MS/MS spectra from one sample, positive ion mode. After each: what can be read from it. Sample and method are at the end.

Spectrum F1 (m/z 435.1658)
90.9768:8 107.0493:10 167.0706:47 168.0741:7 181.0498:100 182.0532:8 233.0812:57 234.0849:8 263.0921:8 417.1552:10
Tentatively Ciwujiatone, COc1cc(C(=O)C2COC(c3cc(OC)c(O)c(OC)c3)C2CO)cc(OC)c1O (C22H26O9, [M+H]+). Likely class: Furanoid lignans. Confidence 0.61. Retention 3.0 min.
Possible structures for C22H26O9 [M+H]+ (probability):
61% Ciwujiatone, COc1cc(C(=O)C2COC(c3cc(OC)c(O)c(OC)c3)C2CO)cc(OC)c1O
39% something else
Peak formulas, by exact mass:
107.0493 = C7H7O+
167.0706 = C9H11O3+
181.0498 = C9H9O4+
233.0812 = C13H13O4+
263.0921 = C14H15O5+ (loss of C8H12O4)
417.1552 = C22H25O8+ (loss of H2O)

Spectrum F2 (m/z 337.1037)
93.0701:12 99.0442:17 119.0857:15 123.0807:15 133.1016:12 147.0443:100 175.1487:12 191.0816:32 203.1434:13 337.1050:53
Formula candidates: C15H17N2O7+ (score 0.59, explains 87%). If right, neutral C15H16N2O7, [M+H]+. If C15H17N2O7+: fragments: 191.0816 C10H11N2O2+, 147.0443 C9H7O2+, 133.1016 C10H13+, 123.0807 C8H11O+, 119.0857 C9H11+, 99.0442 C5H7O2+, 93.0701 C7H9+. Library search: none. Retention 3.1 min.

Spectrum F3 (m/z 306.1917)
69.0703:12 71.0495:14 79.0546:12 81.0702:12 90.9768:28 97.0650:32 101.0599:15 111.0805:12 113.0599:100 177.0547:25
Likely formula C14H24O6 ([M+NH4]+, ion C14H28NO6+). Confidence 0.82. Retention 3.4 min.
Peak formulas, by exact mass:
69.0703 = C5H9+
71.0495 = C4H7O+
79.0546 = C6H7+
81.0702 = C6H9+
97.0650 = C6H9O+
101.0599 = C5H9O2+
111.0805 = C7H11O+ (loss of C7H17NO5)
113.0599 = C6H9O2+ (loss of C8H19NO4)

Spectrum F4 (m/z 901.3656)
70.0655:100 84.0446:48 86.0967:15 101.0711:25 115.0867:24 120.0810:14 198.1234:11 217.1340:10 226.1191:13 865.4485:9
Small ions: 120.0810 C8H10N+, 115.0867 C5H11N2O+, 101.0711 C4H9N2O+, 86.0967 C5H12N+, 84.0446 C4H6NO+, 70.0655 C4H8N+. Commonly read as 86.0967 (leucine or isoleucine immonium), 84.0446 (glutamate or glutamine fragment), 70.0655 (proline immonium), though other structures fit. No formula scored well. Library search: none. Retention 3.5 min.

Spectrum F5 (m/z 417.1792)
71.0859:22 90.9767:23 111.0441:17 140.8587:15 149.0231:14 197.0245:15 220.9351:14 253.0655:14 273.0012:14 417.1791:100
Composition C23H26N2NaO4+; not identified further. This ion alone may not settle the call. Retention 3.7 min.

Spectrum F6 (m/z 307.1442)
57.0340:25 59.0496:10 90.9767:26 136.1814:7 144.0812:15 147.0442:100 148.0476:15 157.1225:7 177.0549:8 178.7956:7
Likely formula C19H18N2O2 ([M+H]+, ion C19H19N2O2+). This scan alone may not settle the call. Confidence 0.80. Retention 3.7 min.
Peak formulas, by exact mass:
57.0340 = C3H5O+
59.0496 = C3H7O+
144.0812 = C10H10N+ (loss of C9H9NO2)
147.0442 = C9H7O2+ (loss of C10H12N2)

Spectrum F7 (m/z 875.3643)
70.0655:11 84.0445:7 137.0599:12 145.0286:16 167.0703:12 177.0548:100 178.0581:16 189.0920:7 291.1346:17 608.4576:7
Small ions: 137.0599 C8H9O2+, 84.0445 C4H6NO+, 70.0655 C4H8N+. No formula scored well. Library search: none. Retention 3.7 min.

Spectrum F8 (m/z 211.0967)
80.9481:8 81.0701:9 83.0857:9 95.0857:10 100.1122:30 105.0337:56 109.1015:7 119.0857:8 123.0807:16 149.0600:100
Small ions: 123.0807 C8H11O+, 119.0857 C9H11+, 109.1015 C8H13+, 95.0857 C7H11+, 83.0857 C6H11+, 81.0701 C6H9+. No formula scored well. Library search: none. Retention 3.9 min.

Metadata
Organism: Mus musculus
Mass spectrometer: Q Exactive
Preparation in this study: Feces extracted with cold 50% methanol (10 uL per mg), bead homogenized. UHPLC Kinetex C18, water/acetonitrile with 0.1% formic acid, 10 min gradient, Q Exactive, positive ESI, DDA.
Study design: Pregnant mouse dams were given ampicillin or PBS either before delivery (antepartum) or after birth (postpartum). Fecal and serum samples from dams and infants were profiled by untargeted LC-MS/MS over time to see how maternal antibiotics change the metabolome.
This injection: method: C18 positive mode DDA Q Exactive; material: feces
Study: Maternal Infant Mouse Antibiotics
